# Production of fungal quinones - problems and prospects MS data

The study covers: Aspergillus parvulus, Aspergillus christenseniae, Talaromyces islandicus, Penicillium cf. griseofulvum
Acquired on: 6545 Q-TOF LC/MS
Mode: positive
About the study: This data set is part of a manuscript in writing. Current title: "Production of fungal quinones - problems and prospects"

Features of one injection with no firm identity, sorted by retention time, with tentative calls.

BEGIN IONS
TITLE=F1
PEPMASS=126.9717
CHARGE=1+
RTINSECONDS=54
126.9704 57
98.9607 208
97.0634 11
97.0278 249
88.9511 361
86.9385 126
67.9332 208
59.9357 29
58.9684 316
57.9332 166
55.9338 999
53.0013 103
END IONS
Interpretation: Reads as inorganic or metal-containing ion. This scan alone may not settle the call. (p = 0.69)

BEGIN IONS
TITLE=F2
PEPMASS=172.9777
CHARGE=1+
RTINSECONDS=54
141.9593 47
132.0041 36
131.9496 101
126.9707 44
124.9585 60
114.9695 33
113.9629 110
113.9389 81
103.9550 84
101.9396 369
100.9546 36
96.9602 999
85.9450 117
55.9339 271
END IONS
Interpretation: Reads as inorganic or metal-containing ion. (p = 0.80)

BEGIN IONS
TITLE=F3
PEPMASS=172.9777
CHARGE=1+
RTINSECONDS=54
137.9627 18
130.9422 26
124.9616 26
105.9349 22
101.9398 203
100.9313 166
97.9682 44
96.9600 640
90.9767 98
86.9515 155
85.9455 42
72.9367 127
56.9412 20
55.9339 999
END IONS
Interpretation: Reads as inorganic or metal-containing ion. (p = 0.80)

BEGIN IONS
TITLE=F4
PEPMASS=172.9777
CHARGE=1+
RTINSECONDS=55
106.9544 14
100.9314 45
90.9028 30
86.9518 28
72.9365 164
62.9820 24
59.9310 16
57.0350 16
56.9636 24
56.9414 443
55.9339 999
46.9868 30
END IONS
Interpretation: Reads as inorganic or metal-containing ion. (p = 0.80)

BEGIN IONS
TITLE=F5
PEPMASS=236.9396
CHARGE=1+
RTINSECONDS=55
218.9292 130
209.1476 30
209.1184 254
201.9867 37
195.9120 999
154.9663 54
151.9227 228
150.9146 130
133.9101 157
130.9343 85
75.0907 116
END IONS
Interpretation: Reads as inorganic or metal-containing ion. This scan alone may not settle the call. (p = 0.78)

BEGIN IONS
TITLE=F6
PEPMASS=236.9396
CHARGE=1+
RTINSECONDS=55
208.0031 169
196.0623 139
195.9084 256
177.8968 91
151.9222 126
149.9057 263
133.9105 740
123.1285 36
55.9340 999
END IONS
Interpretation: Reads as inorganic or metal-containing ion. (p = 0.80)

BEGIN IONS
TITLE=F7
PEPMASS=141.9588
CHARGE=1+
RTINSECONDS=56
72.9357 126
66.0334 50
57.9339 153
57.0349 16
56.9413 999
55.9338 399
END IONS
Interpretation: Reads as inorganic or metal-containing ion. (p = 0.80)

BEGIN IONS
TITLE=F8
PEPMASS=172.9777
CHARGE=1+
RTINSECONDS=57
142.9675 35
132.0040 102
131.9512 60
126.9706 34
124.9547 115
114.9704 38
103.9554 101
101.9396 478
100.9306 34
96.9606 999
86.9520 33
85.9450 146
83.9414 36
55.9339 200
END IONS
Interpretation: Reads as inorganic or metal-containing ion. (p = 0.80)

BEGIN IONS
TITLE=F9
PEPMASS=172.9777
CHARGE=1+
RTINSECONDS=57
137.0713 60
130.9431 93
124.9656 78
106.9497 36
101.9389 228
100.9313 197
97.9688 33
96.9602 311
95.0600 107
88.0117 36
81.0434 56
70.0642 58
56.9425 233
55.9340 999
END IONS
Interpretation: Reads as inorganic or metal-containing ion. (p = 0.80)

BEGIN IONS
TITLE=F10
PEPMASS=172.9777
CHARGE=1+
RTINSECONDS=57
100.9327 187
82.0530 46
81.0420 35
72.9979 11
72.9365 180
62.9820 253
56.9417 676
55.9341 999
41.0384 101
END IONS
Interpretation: Reads as inorganic or metal-containing ion. (p = 0.80)

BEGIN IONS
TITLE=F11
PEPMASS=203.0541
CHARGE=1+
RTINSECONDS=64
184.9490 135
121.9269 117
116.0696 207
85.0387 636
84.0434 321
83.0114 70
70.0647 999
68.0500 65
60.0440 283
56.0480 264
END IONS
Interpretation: Low-mass fragments fit 85.0387 C3H5N2O+, 84.0434 C4H6NO+, 68.0500 C4H6N+, 60.0440 C2H6NO+. Commonly read as 84.0434 (glutamate or glutamine fragment), though other structures fit.

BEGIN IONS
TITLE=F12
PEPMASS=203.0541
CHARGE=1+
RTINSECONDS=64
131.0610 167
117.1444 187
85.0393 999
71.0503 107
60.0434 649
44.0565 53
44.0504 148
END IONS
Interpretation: Best ion formula, uncertain: C6H12NaO6+. This scan alone may not settle the call. Some main peaks are unassigned, so the spectrum may be mixed.

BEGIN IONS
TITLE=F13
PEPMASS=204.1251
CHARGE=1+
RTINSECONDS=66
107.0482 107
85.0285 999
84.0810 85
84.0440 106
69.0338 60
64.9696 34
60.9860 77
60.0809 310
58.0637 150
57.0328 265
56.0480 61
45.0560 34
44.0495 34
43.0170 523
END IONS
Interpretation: Tentatively Acetylcarnitine, CC(=O)OC(CC(=O)O)C[N+](C)(C)C or a related isomer (C9H18NO4, [M]+). Class: Fatty Acyls. (p = 0.65).
Ranked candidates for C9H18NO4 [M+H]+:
  0.30 Acetylcarnitine, CC(=O)OC(CC(=O)O)C[N+](C)(C)C
  0.70 not listed
Assigned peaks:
  m/z 43.0170 C2H3O+
  m/z 57.0328 C3H5O+
  m/z 60.0809 C3H10N+
  m/z 69.0338 C4H5O+
  m/z 84.0440 C4H6NO+
  m/z 84.0810 C5H10N+
  m/z 85.0285 C4H5O2+
  m/z 107.0482 C7H7O+ (C2H11NO3 lost)

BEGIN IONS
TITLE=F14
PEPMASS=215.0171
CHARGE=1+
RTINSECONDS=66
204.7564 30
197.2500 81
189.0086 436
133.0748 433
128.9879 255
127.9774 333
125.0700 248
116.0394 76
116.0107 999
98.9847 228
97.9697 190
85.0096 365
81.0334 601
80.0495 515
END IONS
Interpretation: The ion is C6H8NaO7+. This scan alone may not settle the call. Some main peaks are unassigned, so the spectrum may be mixed.

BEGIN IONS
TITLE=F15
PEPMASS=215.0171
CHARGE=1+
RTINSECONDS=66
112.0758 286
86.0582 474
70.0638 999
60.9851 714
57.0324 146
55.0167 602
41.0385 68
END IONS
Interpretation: Low-mass fragments fit 57.0324 C3H5O+, 55.0167 C3H3O+, 41.0385 C3H5+. Ranked ion formulas (unconfirmed): C7H8ClN4S+ (88% of fragment height).

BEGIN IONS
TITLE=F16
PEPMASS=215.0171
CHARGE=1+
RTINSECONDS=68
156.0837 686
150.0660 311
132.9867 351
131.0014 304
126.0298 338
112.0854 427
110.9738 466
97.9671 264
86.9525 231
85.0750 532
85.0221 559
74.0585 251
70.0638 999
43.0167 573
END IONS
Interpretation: Low-mass fragments fit 43.0167 C2H3O+.

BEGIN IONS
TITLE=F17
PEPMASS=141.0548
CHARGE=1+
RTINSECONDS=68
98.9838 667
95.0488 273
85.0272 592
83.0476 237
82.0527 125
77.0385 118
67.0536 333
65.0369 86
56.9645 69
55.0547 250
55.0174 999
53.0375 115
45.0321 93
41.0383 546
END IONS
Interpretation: C7H9O3+; most likely C7H8O3 as [M+H]+. No structure assigned. (p = 0.84).
Assigned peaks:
  m/z 41.0383 C3H5+
  m/z 53.0375 C4H5+ (C3H4O3 lost)
  m/z 55.0174 C3H3O+ (C4H6O2 lost)
  m/z 55.0547 C4H7+ (C3H2O3 lost)
  m/z 67.0536 C5H7+ (C2H2O3 lost)
  m/z 77.0385 C6H5+ (CH2O2 + H2O lost)
  m/z 85.0272 C4H5O2+ (C3H4O lost)
  m/z 95.0488 C6H7O+ (CH2O2 lost)

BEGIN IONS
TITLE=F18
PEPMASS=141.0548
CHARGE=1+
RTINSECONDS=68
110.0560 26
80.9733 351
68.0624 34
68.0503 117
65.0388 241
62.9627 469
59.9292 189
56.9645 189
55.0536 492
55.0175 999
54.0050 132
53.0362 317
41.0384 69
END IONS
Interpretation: Best ion formula, uncertain: C7H9O3+. Some main peaks are unassigned, so the spectrum may be mixed.

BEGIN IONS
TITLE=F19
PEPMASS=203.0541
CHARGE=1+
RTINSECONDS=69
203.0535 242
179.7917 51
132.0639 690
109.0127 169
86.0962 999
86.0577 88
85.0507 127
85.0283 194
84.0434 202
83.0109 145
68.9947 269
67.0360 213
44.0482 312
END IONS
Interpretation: Low-mass fragments fit 85.0283 C4H5O2+, 84.0434 C4H6NO+. Commonly read as 84.0434 (glutamate or glutamine fragment), though other structures fit.

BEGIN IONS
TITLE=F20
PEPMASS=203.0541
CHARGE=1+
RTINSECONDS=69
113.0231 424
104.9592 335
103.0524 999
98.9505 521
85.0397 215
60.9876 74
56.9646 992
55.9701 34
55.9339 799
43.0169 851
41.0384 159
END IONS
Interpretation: Best ion formula, uncertain: C6H12NaO6+. This scan alone may not settle the call. Some main peaks are unassigned, so the spectrum may be mixed.

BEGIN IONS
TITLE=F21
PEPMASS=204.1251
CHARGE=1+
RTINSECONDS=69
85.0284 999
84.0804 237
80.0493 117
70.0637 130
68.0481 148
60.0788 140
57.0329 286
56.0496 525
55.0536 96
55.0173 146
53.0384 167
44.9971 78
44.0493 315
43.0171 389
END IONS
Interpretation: Tentatively Acetylcarnitine, CC(=O)OC(CC(=O)O)C[N+](C)(C)C or a related isomer (C9H18NO4, [M]+). This scan alone may not settle the call. (p = 0.59).
Ranked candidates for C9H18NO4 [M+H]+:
  0.30 Acetylcarnitine, CC(=O)OC(CC(=O)O)C[N+](C)(C)C
  0.70 not listed
Assigned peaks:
  m/z 43.0171 C2H3O+
  m/z 44.0493 C2H6N+
  m/z 44.9971 CHO2+
  m/z 53.0384 C4H5+
  m/z 55.0173 C3H3O+
  m/z 55.0536 C4H7+
  m/z 56.0496 C3H6N+
  m/z 57.0329 C3H5O+
  m/z 80.0493 C5H6N+
  m/z 84.0804 C5H10N+
  m/z 85.0284 C4H5O2+

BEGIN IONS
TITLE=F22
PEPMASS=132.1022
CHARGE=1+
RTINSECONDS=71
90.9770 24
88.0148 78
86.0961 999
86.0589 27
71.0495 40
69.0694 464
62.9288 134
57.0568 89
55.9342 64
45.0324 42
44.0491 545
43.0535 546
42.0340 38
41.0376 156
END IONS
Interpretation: Tentatively Isoleucine, CCC(C)C(N)C(=O)O or a related isomer (C6H13NO2, [M+H]+). Class: Carboxylic acids and derivatives. (p = 0.65).
Ranked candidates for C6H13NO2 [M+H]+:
  0.65 Isoleucine, CCC(C)C(N)C(=O)O
  0.16 Leucine, CC(C)CC(N)C(=O)O
  0.19 not listed
Assigned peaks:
  m/z 41.0376 C3H5+ (C3H9NO2 lost)
  m/z 43.0535 C3H7+ (C3H7NO2 lost)
  m/z 44.0491 C2H6N+ (C4H8O2 lost)
  m/z 45.0324 C2H5O+ (C4H9NO lost)
  m/z 69.0694 C5H9+ (CH5NO2 lost)
  m/z 86.0961 C5H12N+ (CH2O2 lost)

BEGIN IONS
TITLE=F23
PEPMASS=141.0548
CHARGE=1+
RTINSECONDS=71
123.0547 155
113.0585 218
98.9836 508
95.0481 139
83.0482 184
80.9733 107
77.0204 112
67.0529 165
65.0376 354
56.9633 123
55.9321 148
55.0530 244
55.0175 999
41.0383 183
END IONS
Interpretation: C7H9O3+; most likely C7H8O3 as [M+H]+. No structure assigned. (p = 0.81).
Assigned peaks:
  m/z 41.0383 C3H5+
  m/z 55.0175 C3H3O+ (C4H6O2 lost)
  m/z 55.0530 C4H7+ (C3H2O3 lost)
  m/z 65.0376 C5H5+ (C2H4O3 lost)
  m/z 67.0529 C5H7+ (C2H2O3 lost)
  m/z 83.0482 C5H7O+ (C2H2O2 lost)
  m/z 95.0481 C6H7O+ (CH2O2 lost)
  m/z 113.0585 C6H9O2+ (CO lost)

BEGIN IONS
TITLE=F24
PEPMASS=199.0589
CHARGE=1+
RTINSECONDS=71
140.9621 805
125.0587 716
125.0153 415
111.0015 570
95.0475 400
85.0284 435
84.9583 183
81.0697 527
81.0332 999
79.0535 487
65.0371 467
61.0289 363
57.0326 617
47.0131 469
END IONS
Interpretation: Low-mass fragments fit 85.0284 C4H5O2+, 81.0697 C6H9+, 79.0535 C6H7+, 61.0289 C2H5O2+, 57.0326 C3H5O+.

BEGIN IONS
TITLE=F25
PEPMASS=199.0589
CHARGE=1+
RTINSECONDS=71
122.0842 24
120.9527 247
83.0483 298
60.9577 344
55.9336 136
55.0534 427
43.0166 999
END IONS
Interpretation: Low-mass fragments fit 55.0534 C4H7+, 43.0166 C2H3O+.

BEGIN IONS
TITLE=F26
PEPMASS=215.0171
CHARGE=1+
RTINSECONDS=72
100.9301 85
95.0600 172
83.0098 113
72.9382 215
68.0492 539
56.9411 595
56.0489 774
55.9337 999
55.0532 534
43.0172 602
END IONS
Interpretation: The ion is C6H8NaO7+. This scan alone may not settle the call. Some main peaks are unassigned, so the spectrum may be mixed.

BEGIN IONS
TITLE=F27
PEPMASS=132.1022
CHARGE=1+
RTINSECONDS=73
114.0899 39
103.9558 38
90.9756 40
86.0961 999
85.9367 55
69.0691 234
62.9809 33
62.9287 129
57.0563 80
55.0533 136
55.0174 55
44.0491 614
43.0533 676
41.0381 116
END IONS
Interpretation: Tentatively Isoleucine, CCC(C)C(N)C(=O)O or a related isomer (C6H13NO2, [M+H]+). (p = 0.64).
Ranked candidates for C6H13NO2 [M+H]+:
  0.64 Isoleucine, CCC(C)C(N)C(=O)O
  0.16 Leucine, CC(C)CC(N)C(=O)O
  0.20 not listed
Assigned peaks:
  m/z 41.0381 C3H5+ (C3H9NO2 lost)
  m/z 43.0533 C3H7+ (C3H7NO2 lost)
  m/z 44.0491 C2H6N+ (C4H8O2 lost)
  m/z 55.0174 C3H3O+ (C3H11NO lost)
  m/z 55.0533 C4H7+ (C2H7NO2 lost)
  m/z 69.0691 C5H9+ (CH5NO2 lost)
  m/z 86.0961 C5H12N+ (CH2O2 lost)

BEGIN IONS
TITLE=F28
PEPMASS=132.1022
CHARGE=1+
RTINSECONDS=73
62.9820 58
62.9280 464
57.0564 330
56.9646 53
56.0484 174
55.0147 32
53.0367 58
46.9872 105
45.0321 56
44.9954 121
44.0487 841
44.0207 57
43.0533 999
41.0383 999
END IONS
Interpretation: Tentatively Leucine, CC(C)CC(N)C(=O)O or a related isomer (C6H13NO2, [M+H]+). (p = 0.61).
Ranked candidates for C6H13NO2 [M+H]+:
  0.61 Leucine, CC(C)CC(N)C(=O)O
  0.05 Isoleucine, CCC(C)C(N)C(=O)O
  0.34 not listed
Assigned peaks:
  m/z 41.0383 C3H5+ (C3H9NO2 lost)
  m/z 43.0533 C3H7+ (C3H7NO2 lost)
  m/z 44.0487 C2H6N+ (C4H8O2 lost)
  m/z 56.0484 C3H6N+ (C3H8O2 lost)

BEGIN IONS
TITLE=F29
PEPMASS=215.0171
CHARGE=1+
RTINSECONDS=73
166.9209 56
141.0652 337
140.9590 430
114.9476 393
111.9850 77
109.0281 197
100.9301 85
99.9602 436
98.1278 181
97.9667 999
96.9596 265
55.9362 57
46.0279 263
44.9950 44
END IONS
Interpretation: The ion is C6H8NaO7+. This scan alone may not settle the call. Some main peaks are unassigned, so the spectrum may be mixed.
